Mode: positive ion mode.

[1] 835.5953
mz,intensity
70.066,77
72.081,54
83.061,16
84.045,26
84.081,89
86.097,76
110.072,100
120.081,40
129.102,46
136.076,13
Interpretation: By mass alone: 120.081 C8H10N+, 110.072 C5H8N3+, 86.097 C5H12N+, 84.081 C5H10N+, 84.045 C4H6NO+, 83.061 C4H7N2+, 72.081 C4H10N+, 70.066 C4H8N+. Commonly read as 120.081 (phenylalanine immonium), 110.072 (histidine immonium), 84.081 (lysine or pipecolate immonium), though other structures fit. No formula scored well. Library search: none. Retention time: 5.9 min.

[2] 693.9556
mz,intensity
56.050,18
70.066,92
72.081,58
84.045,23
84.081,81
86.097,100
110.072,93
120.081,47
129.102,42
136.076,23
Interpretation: By mass alone: 120.081 C8H10N+, 110.072 C5H8N3+, 86.097 C5H12N+, 84.081 C5H10N+, 84.045 C4H6NO+, 72.081 C4H10N+, 70.066 C4H8N+, 56.050 C3H6N+. Commonly read as 120.081 (phenylalanine immonium), 110.072 (histidine immonium), 86.097 (leucine or isoleucine immonium), though other structures fit. No formula scored well. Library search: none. Retention time: 5.9 min.

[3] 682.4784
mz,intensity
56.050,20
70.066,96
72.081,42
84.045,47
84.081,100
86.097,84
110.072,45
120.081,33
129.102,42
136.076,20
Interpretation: By mass alone: 136.076 C8H10NO+, 120.081 C8H10N+, 86.097 C5H12N+, 84.081 C5H10N+, 84.045 C4H6NO+, 72.081 C4H10N+, 70.066 C4H8N+, 56.050 C3H6N+. Commonly read as 136.076 (tyrosine immonium), 120.081 (phenylalanine immonium), 86.097 (leucine or isoleucine immonium), though other structures fit. No formula scored well. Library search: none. Retention time: 5.9 min.

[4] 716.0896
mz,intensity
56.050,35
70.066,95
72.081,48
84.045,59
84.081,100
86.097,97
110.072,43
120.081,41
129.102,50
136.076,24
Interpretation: By mass alone: 120.081 C8H10N+, 110.072 C5H8N3+, 86.097 C5H12N+, 84.081 C5H10N+, 84.045 C4H6NO+, 72.081 C4H10N+, 70.066 C4H8N+, 56.050 C3H6N+. Commonly read as 120.081 (phenylalanine immonium), 110.072 (histidine immonium), 86.097 (leucine or isoleucine immonium), though other structures fit. No formula scored well. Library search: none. Retention time: 6.0 min.

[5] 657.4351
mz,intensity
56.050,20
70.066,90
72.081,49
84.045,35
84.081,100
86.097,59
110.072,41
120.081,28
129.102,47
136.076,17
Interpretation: By mass alone: 120.081 C8H10N+, 110.072 C5H8N3+, 86.097 C5H12N+, 84.081 C5H10N+, 84.045 C4H6NO+, 72.081 C4H10N+, 70.066 C4H8N+, 56.050 C3H6N+. Commonly read as 120.081 (phenylalanine immonium), 110.072 (histidine immonium), 86.097 (leucine or isoleucine immonium), though other structures fit. No formula scored well. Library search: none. Retention time: 6.0 min.

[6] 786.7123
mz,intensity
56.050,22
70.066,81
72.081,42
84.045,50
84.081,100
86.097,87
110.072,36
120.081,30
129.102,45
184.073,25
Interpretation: By mass alone: 120.081 C8H10N+, 110.072 C5H8N3+, 86.097 C5H12N+, 84.081 C5H10N+, 84.045 C4H6NO+, 72.081 C4H10N+, 70.066 C4H8N+, 56.050 C3H6N+. Commonly read as 120.081 (phenylalanine immonium), 110.072 (histidine immonium), 84.081 (lysine or pipecolate immonium), though other structures fit. No formula scored well. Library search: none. Retention time: 6.0 min.

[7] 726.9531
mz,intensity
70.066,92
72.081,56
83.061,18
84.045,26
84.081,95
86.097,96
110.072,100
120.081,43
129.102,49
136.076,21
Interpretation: By mass alone: 120.081 C8H10N+, 110.072 C5H8N3+, 86.097 C5H12N+, 84.081 C5H10N+, 84.045 C4H6NO+, 83.061 C4H7N2+, 72.081 C4H10N+, 70.066 C4H8N+. Commonly read as 120.081 (phenylalanine immonium), 110.072 (histidine immonium), 86.097 (leucine or isoleucine immonium), though other structures fit. No formula scored well. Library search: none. Retention time: 6.0 min.

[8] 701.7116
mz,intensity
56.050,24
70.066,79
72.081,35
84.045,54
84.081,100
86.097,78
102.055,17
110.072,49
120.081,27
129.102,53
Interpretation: By mass alone: 120.081 C8H10N+, 110.072 C5H8N3+, 102.055 C4H8NO2+, 86.097 C5H12N+, 84.081 C5H10N+, 84.045 C4H6NO+, 72.081 C4H10N+, 70.066 C4H8N+, 56.050 C3H6N+. Commonly read as 120.081 (phenylalanine immonium), 110.072 (histidine immonium), 86.097 (leucine or isoleucine immonium), though other structures fit. No formula scored well. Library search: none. Retention time: 6.1 min.

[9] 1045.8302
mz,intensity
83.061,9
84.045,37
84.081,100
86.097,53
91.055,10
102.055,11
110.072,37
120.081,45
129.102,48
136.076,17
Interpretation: By mass alone: 120.081 C8H10N+, 110.072 C5H8N3+, 102.055 C4H8NO2+, 91.055 C7H7+, 86.097 C5H12N+, 84.081 C5H10N+, 84.045 C4H6NO+, 83.061 C4H7N2+. Commonly read as 120.081 (phenylalanine immonium), 110.072 (histidine immonium), 86.097 (leucine or isoleucine immonium), though other structures fit. No formula scored well. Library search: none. Retention time: 6.1 min.

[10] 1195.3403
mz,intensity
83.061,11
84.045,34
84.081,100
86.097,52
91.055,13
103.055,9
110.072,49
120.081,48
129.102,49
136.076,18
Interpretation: By mass alone: 120.081 C8H10N+, 110.072 C5H8N3+, 103.055 C8H7+, 91.055 C7H7+, 86.097 C5H12N+, 84.081 C5H10N+, 84.045 C4H6NO+, 83.061 C4H7N2+. Commonly read as 120.081 (phenylalanine immonium), 110.072 (histidine immonium), 86.097 (leucine or isoleucine immonium), though other structures fit. No formula scored well. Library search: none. Retention time: 6.1 min.

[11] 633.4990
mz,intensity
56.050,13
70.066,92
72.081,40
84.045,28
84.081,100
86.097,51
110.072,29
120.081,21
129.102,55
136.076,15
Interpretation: By mass alone: 120.081 C8H10N+, 110.072 C5H8N3+, 86.097 C5H12N+, 84.081 C5H10N+, 84.045 C4H6NO+, 72.081 C4H10N+, 70.066 C4H8N+, 56.050 C3H6N+. Commonly read as 120.081 (phenylalanine immonium), 110.072 (histidine immonium), 86.097 (leucine or isoleucine immonium), though other structures fit. No formula scored well. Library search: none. Retention time: 6.1 min.

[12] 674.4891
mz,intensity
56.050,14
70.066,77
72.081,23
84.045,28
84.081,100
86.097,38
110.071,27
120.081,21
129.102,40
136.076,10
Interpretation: By mass alone: 120.081 C8H10N+, 110.071 C5H8N3+, 86.097 C5H12N+, 84.081 C5H10N+, 84.045 C4H6NO+, 72.081 C4H10N+, 70.066 C4H8N+, 56.050 C3H6N+. Commonly read as 120.081 (phenylalanine immonium), 110.071 (histidine immonium), 86.097 (leucine or isoleucine immonium), though other structures fit. No formula scored well. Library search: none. Retention time: 6.1 min.

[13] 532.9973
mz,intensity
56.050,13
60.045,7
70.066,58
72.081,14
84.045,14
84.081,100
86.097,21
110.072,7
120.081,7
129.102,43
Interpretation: By mass alone: 120.081 C8H10N+, 86.097 C5H12N+, 84.081 C5H10N+, 84.045 C4H6NO+, 72.081 C4H10N+, 70.066 C4H8N+, 60.045 C2H6NO+, 56.050 C3H6N+. Commonly read as 86.097 (leucine or isoleucine immonium), 84.081 (lysine or pipecolate immonium), 70.066 (proline immonium), though other structures fit. No formula scored well. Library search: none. Retention time: 6.1 min.

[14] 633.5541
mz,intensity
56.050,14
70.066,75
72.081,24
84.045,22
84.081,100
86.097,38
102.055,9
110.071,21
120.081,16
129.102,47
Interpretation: Ranked ion formulas (unconfirmed): C39H73N2O4+ (score 0.54, explains 89%). Assuming C39H73N2O4+: peaks explained: 129.102 C6H13N2O+, 120.081 C8H10N+, 102.055 C4H8NO2+, 86.097 C5H12N+, 84.081 C5H10N+, 84.045 C4H6NO+, 72.081 C4H10N+, 70.066 C4H8N+, 56.050 C3H6N+. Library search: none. Retention time: 6.2 min.

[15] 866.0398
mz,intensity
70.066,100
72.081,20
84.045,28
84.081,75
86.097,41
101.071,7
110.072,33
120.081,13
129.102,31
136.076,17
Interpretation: By mass alone: 136.076 C8H10NO+, 120.081 C8H10N+, 110.072 C5H8N3+, 101.071 C4H9N2O+, 86.097 C5H12N+, 84.081 C5H10N+, 84.045 C4H6NO+, 72.081 C4H10N+, 70.066 C4H8N+. Commonly read as 136.076 (tyrosine immonium), 110.072 (histidine immonium), 86.097 (leucine or isoleucine immonium), though other structures fit. No formula scored well. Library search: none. Retention time: 6.2 min.

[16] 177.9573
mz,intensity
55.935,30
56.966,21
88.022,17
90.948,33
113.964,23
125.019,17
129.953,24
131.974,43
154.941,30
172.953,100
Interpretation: Reads as inorganic or metal-containing ion. Estimated probability 0.80. Retention time: 6.7 min.

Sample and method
Source: Golden Syrian hamster
Mass spectrometer: Q Exactive Plus
This injection: treatment: antibiotics; method: C8 column, positive mode, Q Exactive Plus; material: spleen; health: infected with Leishmania donovani
Data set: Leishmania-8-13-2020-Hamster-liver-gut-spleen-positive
